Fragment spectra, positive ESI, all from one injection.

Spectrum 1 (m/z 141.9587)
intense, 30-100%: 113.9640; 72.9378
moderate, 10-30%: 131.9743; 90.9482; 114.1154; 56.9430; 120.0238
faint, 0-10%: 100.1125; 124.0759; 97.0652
Reads as inorganic or metal-containing ion. RT = 0.4 min

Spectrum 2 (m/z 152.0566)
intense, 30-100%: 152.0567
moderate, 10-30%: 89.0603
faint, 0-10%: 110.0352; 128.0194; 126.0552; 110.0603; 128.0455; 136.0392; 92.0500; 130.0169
Ion formula probably C5H6N5O+. RT = 0.4 min

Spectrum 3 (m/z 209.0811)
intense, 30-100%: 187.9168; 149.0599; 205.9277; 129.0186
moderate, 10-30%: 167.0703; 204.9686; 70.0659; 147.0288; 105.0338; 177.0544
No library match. No formula scored well. Precursor loses CH4O to 177.0544, C2H2O to 167.0703, C2H4O2 to 149.0599. Fragments with one fitting formula: 129.0186 C5H5O4+. RT = 0.5 min

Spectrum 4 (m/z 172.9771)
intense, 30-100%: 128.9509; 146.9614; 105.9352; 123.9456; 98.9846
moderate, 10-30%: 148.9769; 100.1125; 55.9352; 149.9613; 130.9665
Reads as inorganic or metal-containing ion. RT = 0.4 min

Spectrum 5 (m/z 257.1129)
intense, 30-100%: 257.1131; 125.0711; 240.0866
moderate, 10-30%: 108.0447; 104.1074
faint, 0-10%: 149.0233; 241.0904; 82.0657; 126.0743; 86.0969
[M+H]+ of C11H16N2O5; best candidate, uncertain: 1-(beta-Ribofuranosyl)-1,4-dihydronicotinamide, NC(=O)C1=CN(C2OC(CO)C(O)C2O)C=CC1. RT = 0.4 min.
Chance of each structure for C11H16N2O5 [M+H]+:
  1-(beta-Ribofuranosyl)-1,4-dihydronicotinamide, NC(=O)C1=CN(C2OC(CO)C(O)C2O)C=CC1: 53%
  O=C(NC1OC(CO)C(O)C1O)C1=CN=CCC1: 4%
  other: 43%

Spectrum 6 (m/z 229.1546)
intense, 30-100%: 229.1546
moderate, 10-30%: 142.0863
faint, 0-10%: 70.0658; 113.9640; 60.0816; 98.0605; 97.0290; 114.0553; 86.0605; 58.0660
Peaks explained: 142.0863 C7H12NO2+, 70.0658 C4H8N+, 60.0816 C3H10N+. Likely Tmap, CC(C(=O)N1CCCC1C(=O)[O-])[N+](C)(C)C (C11H21N2O3, [M]+). RT = 0.4 min.
Chance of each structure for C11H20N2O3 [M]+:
  Tmap, CC(C(=O)N1CCCC1C(=O)[O-])[N+](C)(C)C: 78%
  other: 22%

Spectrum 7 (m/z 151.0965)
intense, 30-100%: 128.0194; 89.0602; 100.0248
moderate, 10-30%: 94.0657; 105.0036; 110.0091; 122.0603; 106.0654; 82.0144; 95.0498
Likely formula C6H14O4 ([M+H]+, ion C6H15O4+). Much of the strong signal is not assigned to this ion. RT = 0.4 min

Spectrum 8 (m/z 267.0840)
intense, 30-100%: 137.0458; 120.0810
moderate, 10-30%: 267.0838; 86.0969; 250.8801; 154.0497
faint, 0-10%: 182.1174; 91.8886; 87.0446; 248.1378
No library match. No formula scored well. Fragments with one fitting formula: 137.0458 C5H5N4O+, 120.0810 C8H10N+, 86.0969 C5H12N+. RT = 0.4 min

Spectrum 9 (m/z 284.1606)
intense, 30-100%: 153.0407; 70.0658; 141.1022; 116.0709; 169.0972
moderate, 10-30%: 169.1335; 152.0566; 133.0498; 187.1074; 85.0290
Peaks explained: 169.1335 C9H17N2O+, 169.0972 C8H13N2O2+, 141.1022 C7H13N2O+, 133.0498 C5H9O4+, 116.0709 C5H10NO2+, 70.0658 C4H8N+. Likely formula C13H21N3O4 ([M+H]+, ion C13H22N3O4+). RT = 0.4 min.
Chance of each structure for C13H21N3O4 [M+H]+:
  Pro-Ala-Pro, CC(NC(=O)C1CCCN1)C(=O)N1CCCC1C(=O)O: 16%
  Ala-Pro-Pro, CC(N)C(=O)N1CCCC1C(=O)N1CCCC1C(=O)O: 9%
  other: 75%

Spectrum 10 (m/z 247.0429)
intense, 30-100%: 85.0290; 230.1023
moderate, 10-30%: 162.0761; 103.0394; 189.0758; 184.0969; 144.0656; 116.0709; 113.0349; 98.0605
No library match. No formula scored well. Fragments with one fitting formula: 113.0349 C4H5N2O2+, 103.0394 C4H7O3+, 85.0290 C4H5O2+. RT = 0.3 min

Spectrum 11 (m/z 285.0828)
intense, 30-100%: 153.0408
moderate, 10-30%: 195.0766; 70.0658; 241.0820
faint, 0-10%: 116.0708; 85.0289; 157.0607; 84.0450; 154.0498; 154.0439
Peaks explained: 195.0766 C9H11N2O3+, 153.0408 C5H5N4O2+, 70.0658 C4H8N+. Likely formula C10H12N4O6 ([M+H]+, ion C10H13N4O6+). RT = 0.5 min

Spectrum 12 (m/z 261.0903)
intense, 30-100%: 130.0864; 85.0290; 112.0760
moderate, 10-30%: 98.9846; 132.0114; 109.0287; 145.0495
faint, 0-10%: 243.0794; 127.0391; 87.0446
Ion formula probably C10H17N2O4S+. RT = 0.4 min

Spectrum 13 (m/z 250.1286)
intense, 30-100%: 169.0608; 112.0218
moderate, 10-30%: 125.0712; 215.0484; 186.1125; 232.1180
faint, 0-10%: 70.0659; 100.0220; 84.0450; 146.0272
Ion formula probably C10H20NO6+. Much of the strong signal is not assigned to this ion. RT = 0.3 min

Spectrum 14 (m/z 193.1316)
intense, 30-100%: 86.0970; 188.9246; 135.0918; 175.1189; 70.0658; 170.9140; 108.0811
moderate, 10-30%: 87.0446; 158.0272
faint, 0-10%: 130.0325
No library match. No formula scored well. Fragments with one fitting formula: 135.0918 C8H11N2+, 86.0970 C5H12N+. RT = 0.4 min

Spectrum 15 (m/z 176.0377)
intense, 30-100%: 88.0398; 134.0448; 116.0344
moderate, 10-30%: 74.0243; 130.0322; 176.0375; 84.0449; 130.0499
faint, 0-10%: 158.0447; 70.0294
Ion formula probably C6H10NO3S+. Likely class: Carboxylic acids and derivatives. RT = 0.4 min

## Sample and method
Species: Homo sapiens
Instrument: Q Exactive
Study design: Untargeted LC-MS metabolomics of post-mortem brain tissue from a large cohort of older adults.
Sample: material: brain tissue
Title: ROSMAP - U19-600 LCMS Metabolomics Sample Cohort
Keywords: brain
Repository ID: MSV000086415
